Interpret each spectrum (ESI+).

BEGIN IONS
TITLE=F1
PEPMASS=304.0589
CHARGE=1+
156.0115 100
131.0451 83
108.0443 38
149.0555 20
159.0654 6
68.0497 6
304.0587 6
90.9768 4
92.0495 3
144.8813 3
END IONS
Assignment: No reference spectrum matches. Tentative formulas, best first: C10H14N3O6S+ 0.26. By mass alone: 68.0497 C4H6N+. Retention time: 0.5 min.

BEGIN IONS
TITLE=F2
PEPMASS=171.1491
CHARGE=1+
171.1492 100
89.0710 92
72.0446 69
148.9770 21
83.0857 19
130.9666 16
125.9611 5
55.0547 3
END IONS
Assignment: [M+H]+ of C9H18N2O; best candidate, uncertain: 3-Cyclohexyl-1,1-dimethylurea, CN(C)C(=O)NC1CCCCC1. Retention time: 0.1 min.
Peaks:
- 72.0446 C3H6NO+ (C6H13N lost)
- 83.0857 C6H11+ (C3H8N2O lost)
- 89.0710 C3H9N2O+ (C6H10 lost)
- 171.1492 C9H19N2O+ precursor
Chance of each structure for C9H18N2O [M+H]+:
- 3-Cyclohexyl-1,1-dimethylurea, CN(C)C(=O)NC1CCCCC1, p=57%
- something else, p=43%

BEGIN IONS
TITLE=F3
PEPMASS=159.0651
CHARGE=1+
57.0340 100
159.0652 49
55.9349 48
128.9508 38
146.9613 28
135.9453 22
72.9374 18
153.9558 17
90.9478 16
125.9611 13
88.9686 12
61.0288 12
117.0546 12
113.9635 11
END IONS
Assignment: Best ion formula, uncertain: C7H11O4+. Possibly formed in the source. Retention time: 0.0 min.

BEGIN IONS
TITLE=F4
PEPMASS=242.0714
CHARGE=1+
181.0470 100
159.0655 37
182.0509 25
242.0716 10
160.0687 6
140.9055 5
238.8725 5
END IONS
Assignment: [M+Na]+ of C9H14O6; probably triacetin, CC(=O)OCC(COC(C)=O)OC(C)=O or a near isomer. What was isolated is the M+1 isotope of that ion. Retention time: 0.5 min.

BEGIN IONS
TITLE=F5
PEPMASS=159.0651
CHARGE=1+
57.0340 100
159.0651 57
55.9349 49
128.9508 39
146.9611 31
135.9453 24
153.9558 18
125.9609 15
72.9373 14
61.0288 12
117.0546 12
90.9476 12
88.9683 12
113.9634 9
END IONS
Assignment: Best ion formula, uncertain: C7H11O4+. Retention time: 0.5 min.

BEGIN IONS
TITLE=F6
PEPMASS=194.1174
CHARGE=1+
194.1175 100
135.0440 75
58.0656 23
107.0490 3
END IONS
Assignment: [M]+ of C11H16NO2; best candidate, uncertain: (4-carboxyphenyl)methyl-trimethylazanium, C[N+](C)(C)Cc1ccc(C(=O)O)cc1. Retention time: 0.5 min.
Peaks:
- 58.0656 C3H8N+ (C8H8O2 lost)
- 107.0490 C7H7O+ (C4H9NO lost)
- 135.0440 C8H7O2+ (C3H9N lost)
- 194.1175 C11H16NO2+ precursor
Chance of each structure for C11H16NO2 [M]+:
- (4-carboxyphenyl)methyl-trimethylazanium, C[N+](C)(C)Cc1ccc(C(=O)O)cc1, p=58%
- (3-carboxyphenyl)methyl-trimethylazanium, C[N+](C)(C)Cc1cccc(C(=O)O)c1, p=6%
- something else, p=36%

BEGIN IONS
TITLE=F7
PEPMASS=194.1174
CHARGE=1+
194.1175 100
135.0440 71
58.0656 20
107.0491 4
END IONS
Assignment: [M]+ of C11H16NO2; best candidate, uncertain: (4-carboxyphenyl)methyl-trimethylazanium, C[N+](C)(C)Cc1ccc(C(=O)O)cc1. Retention time: 0.0 min.
Peaks:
- 58.0656 C3H8N+ (C8H8O2 lost)
- 107.0491 C7H7O+ (C4H9NO lost)
- 135.0440 C8H7O2+ (C3H9N lost)
- 194.1175 C11H16NO2+ precursor
Chance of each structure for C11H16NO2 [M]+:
- (4-carboxyphenyl)methyl-trimethylazanium, C[N+](C)(C)Cc1ccc(C(=O)O)cc1, p=58%
- (3-carboxyphenyl)methyl-trimethylazanium, C[N+](C)(C)Cc1cccc(C(=O)O)c1, p=6%
- something else, p=36%

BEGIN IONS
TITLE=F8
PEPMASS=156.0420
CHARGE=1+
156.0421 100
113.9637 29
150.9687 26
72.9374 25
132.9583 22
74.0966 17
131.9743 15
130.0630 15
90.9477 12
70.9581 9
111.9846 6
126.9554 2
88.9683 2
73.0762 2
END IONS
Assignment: Reads as inorganic or metal-containing ion. A better scan would help confirm this. Retention time: 0.1 min.

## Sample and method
Instrument: Q Exactive
Method: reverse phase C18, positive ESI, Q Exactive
Run type: blank
Data set: ABX 3D Mouse Plates 1-16
Keywords: 3DMouse
MassIVE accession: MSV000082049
